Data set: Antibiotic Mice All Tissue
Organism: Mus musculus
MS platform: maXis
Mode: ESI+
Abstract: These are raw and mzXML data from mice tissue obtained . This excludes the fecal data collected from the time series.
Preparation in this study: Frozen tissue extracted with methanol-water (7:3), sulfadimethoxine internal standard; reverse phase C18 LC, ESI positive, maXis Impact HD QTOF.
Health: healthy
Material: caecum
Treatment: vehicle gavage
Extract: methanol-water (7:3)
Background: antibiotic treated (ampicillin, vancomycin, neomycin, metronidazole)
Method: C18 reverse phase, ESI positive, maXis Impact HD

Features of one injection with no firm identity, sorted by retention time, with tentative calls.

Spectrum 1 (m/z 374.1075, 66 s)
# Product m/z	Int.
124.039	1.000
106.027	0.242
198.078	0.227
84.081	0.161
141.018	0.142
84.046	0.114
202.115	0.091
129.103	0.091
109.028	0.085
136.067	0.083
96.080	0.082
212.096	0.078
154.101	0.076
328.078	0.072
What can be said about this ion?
Ion formula probably C15H20NO10+. Estimated probability 0.54.
Structure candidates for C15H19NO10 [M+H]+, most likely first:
  7% CC(=O)OCC1OC(N=C=O)C(OC(C)=O)C(OC(C)=O)C1OC(C)=O
  3% CC(=O)OCC1OC(OC(C)=O)C(N=C=O)C(OC(C)=O)C1OC(C)=O
  90% other
Fragment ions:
  m/z 141.018 C6H5O4+
  m/z 124.039 C6H6NO2+
  m/z 109.028 C6H5O2+
  m/z 96.080 C6H10N+
  m/z 84.081 C5H10N+

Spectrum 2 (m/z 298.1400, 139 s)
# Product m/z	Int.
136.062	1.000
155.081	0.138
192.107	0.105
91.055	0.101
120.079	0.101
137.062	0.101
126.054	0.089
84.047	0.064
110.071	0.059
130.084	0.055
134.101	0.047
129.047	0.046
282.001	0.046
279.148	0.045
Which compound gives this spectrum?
Fragments with one fitting formula: 91.055 C7H7+. Candidate ion formulas, none certain: C13H20N3O5+, score 0.10. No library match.

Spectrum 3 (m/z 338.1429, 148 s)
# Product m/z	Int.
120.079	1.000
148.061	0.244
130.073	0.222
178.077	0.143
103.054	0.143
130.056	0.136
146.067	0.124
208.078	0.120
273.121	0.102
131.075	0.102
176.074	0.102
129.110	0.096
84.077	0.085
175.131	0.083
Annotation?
Fragments with one fitting formula: 103.054 C8H7+. No formula scored well. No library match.

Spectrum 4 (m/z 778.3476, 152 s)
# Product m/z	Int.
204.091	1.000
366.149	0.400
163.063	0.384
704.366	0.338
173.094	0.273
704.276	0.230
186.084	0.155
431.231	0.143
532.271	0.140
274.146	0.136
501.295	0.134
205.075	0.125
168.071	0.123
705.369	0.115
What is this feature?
Ion formula probably C35H56NO18+. Estimated probability 0.80.
Fragment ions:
  m/z 704.366 C34H56O15+•
  m/z 704.276 C31H46NO17+ (C4H10O lost)
  m/z 501.295 C25H43NO9+•
  m/z 431.231 C24H33NO6+•
  m/z 366.149 C25H20NO2+
  m/z 163.063 C9H9NO2+•

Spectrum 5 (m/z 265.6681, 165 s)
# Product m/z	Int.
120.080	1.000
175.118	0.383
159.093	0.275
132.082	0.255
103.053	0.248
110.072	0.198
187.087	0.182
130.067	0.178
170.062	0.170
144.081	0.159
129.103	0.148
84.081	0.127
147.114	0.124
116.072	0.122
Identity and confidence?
No formula scored well. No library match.

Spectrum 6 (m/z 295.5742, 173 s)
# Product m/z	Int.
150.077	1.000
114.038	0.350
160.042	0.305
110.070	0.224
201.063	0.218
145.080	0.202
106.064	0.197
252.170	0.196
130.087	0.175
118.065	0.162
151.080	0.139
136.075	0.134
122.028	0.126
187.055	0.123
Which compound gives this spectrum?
No formula scored well. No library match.

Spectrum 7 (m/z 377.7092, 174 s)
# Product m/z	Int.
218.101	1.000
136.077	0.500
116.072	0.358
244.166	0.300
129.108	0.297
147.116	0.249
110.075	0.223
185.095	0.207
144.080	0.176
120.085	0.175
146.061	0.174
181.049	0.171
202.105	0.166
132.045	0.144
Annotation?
Fragments with one fitting formula: 144.080 C10H10N+, 136.077 C8H10NO+. No formula scored well. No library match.

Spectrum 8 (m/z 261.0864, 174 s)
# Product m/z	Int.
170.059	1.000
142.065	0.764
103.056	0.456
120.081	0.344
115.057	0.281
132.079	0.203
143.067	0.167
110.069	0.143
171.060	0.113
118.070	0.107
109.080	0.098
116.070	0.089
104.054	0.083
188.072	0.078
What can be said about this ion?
Ion formula probably C13H13N2O4+. Estimated probability 0.63.
Structure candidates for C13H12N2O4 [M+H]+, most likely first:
  34% O=C(O)C1Cc2c([nH]c3ccccc23)C(C(=O)O)N1
  66% other
Fragment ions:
  m/z 170.059 C11H8NO+ (C2H5NO3 lost)
  m/z 142.065 C10H8N+
  m/z 120.081 C8H10N+

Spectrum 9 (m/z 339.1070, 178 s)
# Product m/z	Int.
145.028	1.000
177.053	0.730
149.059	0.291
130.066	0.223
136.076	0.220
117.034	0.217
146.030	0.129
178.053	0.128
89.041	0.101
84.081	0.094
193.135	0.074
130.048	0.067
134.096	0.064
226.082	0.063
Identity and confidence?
Likely formula C16H18O8 ([M+H]+, ion C16H19O8+). A better scan would help confirm this. Estimated probability 0.73.
Fragment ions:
  m/z 177.053 C10H9O3+
  m/z 149.059 C9H9O2+
  m/z 145.028 C9H5O2+
  m/z 117.034 C8H5O+

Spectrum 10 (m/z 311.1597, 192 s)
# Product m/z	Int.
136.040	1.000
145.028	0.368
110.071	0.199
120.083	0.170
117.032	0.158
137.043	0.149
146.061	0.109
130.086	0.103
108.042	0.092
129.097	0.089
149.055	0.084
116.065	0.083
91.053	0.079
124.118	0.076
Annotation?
Candidate ion formulas, none certain: C15H23N2O5+, score 0.35. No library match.

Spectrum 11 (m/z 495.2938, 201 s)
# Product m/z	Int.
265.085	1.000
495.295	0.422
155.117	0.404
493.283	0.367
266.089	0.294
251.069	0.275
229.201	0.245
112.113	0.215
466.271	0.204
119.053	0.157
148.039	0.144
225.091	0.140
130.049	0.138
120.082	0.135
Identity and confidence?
Fragments with one fitting formula: 112.113 C7H14N+. No formula scored well. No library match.

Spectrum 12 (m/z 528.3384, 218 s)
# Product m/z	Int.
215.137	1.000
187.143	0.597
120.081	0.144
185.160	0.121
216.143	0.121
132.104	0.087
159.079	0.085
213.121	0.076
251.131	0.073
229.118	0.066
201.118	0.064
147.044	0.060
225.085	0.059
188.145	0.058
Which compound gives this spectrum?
Fragments with one fitting formula: 120.081 C8H10N+. No formula scored well. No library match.

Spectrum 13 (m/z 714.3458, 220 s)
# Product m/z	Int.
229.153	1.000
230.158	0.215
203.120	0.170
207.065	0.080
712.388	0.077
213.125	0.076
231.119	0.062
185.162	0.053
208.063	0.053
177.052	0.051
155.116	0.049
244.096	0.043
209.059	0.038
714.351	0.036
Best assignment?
Ion formula probably C34H48N7O10+. A better scan would help confirm this. Estimated probability 0.67.
Fragment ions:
  m/z 714.351 C34H48N7O10+ (precursor)
  m/z 244.096 C14H14NO3+
  m/z 231.119 C7H15N6O3+
  m/z 177.052 C6H5N6O+

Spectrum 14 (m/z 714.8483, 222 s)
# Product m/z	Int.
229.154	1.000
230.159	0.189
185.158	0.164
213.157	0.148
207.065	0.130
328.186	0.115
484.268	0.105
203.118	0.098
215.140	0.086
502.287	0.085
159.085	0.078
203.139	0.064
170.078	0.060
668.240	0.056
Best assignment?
No formula scored well. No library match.

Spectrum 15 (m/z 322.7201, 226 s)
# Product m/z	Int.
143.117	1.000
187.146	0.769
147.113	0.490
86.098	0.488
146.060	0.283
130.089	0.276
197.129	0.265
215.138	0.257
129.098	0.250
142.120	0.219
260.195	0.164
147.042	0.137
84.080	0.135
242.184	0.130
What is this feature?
Fragments with one fitting formula: 84.080 C5H10N+. No formula scored well. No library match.
